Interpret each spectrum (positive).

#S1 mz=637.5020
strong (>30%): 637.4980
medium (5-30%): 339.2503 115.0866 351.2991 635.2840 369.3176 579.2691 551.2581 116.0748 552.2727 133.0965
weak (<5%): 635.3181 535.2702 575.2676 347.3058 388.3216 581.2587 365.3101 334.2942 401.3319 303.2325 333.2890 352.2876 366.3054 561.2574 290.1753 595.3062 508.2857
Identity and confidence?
By mass alone: 133.0965 C5H13N2O2+, 115.0866 C5H11N2O+. Formula: undetermined. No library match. RT 483 s.

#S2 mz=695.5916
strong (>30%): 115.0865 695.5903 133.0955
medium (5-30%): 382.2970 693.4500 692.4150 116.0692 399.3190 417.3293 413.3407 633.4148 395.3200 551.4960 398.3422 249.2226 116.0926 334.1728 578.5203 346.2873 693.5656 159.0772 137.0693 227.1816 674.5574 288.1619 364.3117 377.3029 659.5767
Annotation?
By mass alone: 116.0692 C5H10NO2+, 115.0865 C5H11N2O+. Formula: undetermined. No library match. RT 487 s.

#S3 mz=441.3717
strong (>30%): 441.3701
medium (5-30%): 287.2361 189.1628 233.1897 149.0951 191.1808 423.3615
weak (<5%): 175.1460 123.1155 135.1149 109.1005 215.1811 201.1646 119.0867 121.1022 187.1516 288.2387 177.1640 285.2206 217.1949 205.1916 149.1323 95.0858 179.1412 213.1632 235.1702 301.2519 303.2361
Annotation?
Mass differences fit H2O to 423.3615. Fragment formulas: 287.2361 C20H31O+, 189.1628 C14H21+. [M+H]+ of C30H48O2; best candidate, uncertain: 11-oxo-alpha-amyrin, CC1CCC2(C)CCC3(C)C(=CC(=O)C4C5(C)CCC(O)C(C)(C)C5CCC43C)C2C1C. Class: Prenol lipids. RT 492 s.
Structure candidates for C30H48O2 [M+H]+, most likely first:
11-oxo-alpha-amyrin, CC1CCC2(C)CCC3(C)C(=CC(=O)C4C5(C)CCC(O)C(C)(C)C5CCC43C)C2C1C: 0.70
11-oxo-beta-amyrin, CC1(C)CCC2(C)CCC3(C)C(=CC(=O)C4C5(C)CCC(O)C(C)(C)C5CCC43C)C2C1: 0.16
other: 0.14

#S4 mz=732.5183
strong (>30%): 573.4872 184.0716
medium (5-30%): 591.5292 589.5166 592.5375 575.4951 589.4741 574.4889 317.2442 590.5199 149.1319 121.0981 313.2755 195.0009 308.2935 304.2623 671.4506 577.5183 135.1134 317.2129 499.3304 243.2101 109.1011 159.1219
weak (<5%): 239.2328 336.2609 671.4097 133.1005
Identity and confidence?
Ion formula probably C39H75NO9P+. Class: Glycerophospholipids. RT 494 s.

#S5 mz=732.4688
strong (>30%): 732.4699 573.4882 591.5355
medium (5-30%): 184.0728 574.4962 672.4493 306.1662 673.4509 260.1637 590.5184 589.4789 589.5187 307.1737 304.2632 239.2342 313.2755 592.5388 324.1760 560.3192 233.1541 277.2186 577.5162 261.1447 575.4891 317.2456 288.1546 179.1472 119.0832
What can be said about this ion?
Mass differences fit C2H4O2 to 672.4493. Formula: undetermined. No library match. RT 496 s.

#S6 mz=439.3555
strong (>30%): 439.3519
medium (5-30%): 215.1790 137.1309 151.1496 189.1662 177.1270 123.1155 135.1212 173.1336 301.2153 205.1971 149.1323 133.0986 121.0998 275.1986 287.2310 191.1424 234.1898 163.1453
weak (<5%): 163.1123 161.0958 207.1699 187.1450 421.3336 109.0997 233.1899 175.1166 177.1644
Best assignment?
By mass alone: 149.1323 C11H17+. Formula: undetermined. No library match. RT 501 s.

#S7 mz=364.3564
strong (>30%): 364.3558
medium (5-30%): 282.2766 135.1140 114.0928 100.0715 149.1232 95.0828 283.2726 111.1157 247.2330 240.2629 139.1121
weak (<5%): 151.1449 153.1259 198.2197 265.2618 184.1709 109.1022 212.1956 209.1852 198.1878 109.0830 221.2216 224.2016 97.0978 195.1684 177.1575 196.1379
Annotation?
By mass alone: 111.1157 C8H15+, 109.1022 C8H13+. Formula: undetermined. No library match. RT 505 s.

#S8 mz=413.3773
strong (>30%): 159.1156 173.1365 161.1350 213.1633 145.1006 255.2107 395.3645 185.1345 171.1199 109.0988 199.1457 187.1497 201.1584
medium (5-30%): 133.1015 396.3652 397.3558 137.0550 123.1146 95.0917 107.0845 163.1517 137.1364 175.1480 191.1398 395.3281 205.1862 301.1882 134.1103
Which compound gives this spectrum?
Mass differences fit H2O to 395.3645. Ion formula C29H49O+; adduct and structure open. Much of the strong signal is not assigned to this ion. RT 510 s.

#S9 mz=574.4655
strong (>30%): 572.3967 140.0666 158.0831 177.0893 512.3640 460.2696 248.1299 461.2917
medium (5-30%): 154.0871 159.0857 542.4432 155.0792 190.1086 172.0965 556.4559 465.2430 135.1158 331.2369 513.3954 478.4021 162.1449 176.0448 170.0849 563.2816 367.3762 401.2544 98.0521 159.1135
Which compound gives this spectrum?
Mass differences fit H2O to 556.4559. By mass alone: 154.0871 C8H12NO2+. Formula: undetermined. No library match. RT 511 s.

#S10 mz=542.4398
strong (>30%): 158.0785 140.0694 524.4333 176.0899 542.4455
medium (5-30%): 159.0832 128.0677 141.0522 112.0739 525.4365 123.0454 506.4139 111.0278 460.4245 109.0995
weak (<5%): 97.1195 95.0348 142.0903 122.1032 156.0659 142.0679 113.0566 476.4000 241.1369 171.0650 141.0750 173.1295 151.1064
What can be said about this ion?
Ion formula probably C31H60NO6+. This scan alone may not settle the call. RT 512 s.

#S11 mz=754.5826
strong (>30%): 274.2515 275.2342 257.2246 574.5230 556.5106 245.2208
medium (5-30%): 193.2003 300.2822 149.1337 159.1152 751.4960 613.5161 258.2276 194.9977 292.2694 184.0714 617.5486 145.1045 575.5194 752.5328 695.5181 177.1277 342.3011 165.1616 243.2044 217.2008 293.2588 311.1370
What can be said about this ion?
Mass differences fit C6H12O6 to 574.5230. C43H80NO9+; most likely C43H79NO9 as [M+H]+. No structure assigned. Class: Sphingolipids. RT 513 s.

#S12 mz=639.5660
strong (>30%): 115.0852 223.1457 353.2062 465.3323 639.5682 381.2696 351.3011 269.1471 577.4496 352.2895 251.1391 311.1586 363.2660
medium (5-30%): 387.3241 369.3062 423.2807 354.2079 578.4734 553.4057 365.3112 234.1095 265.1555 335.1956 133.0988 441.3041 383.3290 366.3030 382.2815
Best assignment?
Ion formula probably C38H75N2O5+. RT 516 s.

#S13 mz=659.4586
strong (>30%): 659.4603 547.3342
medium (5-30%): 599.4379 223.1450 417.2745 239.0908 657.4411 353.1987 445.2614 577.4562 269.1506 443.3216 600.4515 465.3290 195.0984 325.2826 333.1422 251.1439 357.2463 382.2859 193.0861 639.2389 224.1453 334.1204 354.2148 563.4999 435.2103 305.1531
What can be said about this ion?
Mass differences fit C2H4O2 to 599.4379. C36H64N2NaO7+; most likely C36H64N2O7 as [M+Na]+. No structure assigned. This scan alone may not settle the call. RT 517 s.

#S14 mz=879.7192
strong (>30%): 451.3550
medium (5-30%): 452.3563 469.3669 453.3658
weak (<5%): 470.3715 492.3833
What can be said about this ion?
Ion formula probably C58H96NaO4+. Class: Steroids and steroid derivatives. RT 517 s.

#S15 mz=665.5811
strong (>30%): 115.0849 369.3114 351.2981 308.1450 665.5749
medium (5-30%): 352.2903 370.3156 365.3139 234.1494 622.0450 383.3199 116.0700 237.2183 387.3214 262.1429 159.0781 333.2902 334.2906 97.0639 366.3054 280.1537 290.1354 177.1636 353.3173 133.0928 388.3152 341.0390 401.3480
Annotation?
Fragments: 387.3214 C21H43N2O4+, 369.3114 C21H41N2O3+, 365.3139 C22H41N2O2+, 351.2981 C21H39N2O2+, 234.1494 C14H20NO2+, 116.0700 C5H10NO2+. C40H77N2O5+; most likely C40H76N2O5 as [M+H]+. No structure assigned. RT 525 s.

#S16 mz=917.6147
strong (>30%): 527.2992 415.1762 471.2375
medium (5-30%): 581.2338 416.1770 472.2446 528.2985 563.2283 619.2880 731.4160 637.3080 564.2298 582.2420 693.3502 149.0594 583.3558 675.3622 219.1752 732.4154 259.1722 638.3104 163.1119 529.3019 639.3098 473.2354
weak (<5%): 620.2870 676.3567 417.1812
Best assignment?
[M+H]+ of C56H84O10, probably CC(C)(C)c1cc(CCC(=O)OCC(CO)(COC(=O)CCc2cc(C(C)(C)C)c(O)c(C(C)(C)C)c2)COC(=O)CCc2cc(C(C)(C)C)c(O)c(C(C)(C)C)c2)cc(C(C)(C)C)c1O. RT 526 s.
Structure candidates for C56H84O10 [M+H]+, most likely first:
CC(C)(C)c1cc(CCC(=O)OCC(CO)(COC(=O)CCc2cc(C(C)(C)C)c(O)c(C(C)(C)C)c2)COC(=O)CCc2cc(C(C)(C)C)c(O)c(C(C)(C)C)c2)cc(C(C)(C)C)c1O: 0.70
other: 0.30

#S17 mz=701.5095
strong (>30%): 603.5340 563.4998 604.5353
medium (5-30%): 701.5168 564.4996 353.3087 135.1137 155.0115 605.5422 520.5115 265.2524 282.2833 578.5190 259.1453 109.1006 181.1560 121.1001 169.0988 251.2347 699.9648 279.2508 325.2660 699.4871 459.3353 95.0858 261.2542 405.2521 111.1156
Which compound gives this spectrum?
Mass differences fit H3PO4 to 603.5340. Main product ions: 603.5340 C39H71O4+, 563.4998 C36H67O4+, 265.2524 C18H33O+. C39H74O8P+; most likely C39H73O8P as [M+H]+. No structure assigned. Class: Glycerophospholipids. RT 537 s.

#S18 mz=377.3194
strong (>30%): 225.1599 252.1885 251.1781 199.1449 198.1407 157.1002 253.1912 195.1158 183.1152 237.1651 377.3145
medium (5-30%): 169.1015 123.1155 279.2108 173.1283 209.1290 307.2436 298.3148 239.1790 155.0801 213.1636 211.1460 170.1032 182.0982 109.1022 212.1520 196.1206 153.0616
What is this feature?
Ion formula probably C28H41+. This scan alone may not settle the call. RT 538 s.

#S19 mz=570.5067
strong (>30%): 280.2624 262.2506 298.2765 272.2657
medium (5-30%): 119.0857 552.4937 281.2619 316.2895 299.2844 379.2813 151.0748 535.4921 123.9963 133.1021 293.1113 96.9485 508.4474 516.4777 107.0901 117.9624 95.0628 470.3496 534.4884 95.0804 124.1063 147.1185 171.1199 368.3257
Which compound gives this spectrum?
Mass differences fit H2O to 552.4937, 2 H2O to 534.4884, 3 H2O to 516.4777. Ion formula probably C34H68NO5+. RT 538 s.

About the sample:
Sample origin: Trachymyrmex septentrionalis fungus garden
Acquired on: maXis
Preparation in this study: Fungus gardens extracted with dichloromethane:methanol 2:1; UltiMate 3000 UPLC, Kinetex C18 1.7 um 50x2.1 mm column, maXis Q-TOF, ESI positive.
This injection: method: reverse phase C18, ESI positive, maXis Q-TOF; material: fungus garden; latitude and longitude as deposited: 34.92 N, 79.35 W; extract: dichloromethane-methanol 2:1
Title: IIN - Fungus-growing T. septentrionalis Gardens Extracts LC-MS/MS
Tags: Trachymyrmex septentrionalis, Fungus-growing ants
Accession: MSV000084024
